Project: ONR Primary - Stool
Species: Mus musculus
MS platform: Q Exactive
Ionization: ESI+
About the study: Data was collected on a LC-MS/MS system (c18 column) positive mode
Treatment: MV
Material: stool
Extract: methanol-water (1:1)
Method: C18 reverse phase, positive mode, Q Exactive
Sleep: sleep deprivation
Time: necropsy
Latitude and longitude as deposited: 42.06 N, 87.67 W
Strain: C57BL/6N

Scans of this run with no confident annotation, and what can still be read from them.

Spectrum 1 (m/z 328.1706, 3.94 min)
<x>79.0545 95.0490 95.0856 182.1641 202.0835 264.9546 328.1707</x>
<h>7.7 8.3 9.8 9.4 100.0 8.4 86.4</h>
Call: Likely formula C17H24N2O3 ([M+Na]+, ion C17H24N2NaO3+). The selected precursor is its M+1 isotope peak.

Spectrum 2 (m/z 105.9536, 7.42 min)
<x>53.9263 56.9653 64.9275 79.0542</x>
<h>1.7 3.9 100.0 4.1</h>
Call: Reads as inorganic or metal-containing ion.

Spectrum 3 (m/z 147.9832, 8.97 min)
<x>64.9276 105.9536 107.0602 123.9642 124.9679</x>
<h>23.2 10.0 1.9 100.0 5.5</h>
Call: Reads as inorganic or metal-containing ion.

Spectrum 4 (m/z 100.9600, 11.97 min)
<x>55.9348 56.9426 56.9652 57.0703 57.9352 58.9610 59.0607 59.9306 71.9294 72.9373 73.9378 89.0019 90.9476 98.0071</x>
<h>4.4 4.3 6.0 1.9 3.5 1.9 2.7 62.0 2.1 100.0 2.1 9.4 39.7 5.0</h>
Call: Reads as inorganic or metal-containing ion.
